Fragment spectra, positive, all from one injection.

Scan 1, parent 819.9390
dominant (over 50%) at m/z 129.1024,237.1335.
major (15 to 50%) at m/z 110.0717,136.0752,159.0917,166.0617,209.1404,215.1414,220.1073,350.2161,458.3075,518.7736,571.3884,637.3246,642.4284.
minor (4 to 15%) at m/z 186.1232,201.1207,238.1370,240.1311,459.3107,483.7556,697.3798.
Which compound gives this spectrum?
Unassigned. Elutes at 5.5 min.

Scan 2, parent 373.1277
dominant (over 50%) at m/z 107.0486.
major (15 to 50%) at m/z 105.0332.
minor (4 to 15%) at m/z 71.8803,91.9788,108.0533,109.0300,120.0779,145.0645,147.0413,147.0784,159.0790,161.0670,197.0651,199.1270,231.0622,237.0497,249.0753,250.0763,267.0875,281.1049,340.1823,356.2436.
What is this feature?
Ion formula C20H21O7+; adduct and structure open. Elutes at 5.4 min.
Ranked candidates for C20H22O8 [M+H-H2O]+: populin, O=C(OCC1OC(Oc2ccccc2CO)C(O)C(O)C1O)c1ccccc1: 30%; 3'-benzoylsalicin, O=C(OC1C(O)C(CO)OC(Oc2ccccc2CO)C1O)c1ccccc1: 3%; something else: 67%
Annotated peaks: 267.0875 C13H15O6+; 249.0753 C13H13O5+; 197.0651 C6H13O7+; 145.0645 C10H9O+; 107.0486 C7H7O+; 105.0332 C7H5O+

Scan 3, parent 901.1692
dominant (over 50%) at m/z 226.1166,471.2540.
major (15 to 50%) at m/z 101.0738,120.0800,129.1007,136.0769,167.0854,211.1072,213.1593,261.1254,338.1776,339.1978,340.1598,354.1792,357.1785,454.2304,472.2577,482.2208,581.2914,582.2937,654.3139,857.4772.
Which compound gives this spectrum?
No annotation. Elutes at 5.6 min.

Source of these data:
Species: Mus musculus
Instrument: maXis
Preparation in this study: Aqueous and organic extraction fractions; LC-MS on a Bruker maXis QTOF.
Extract: aqueous
Data set: Mouse dataset
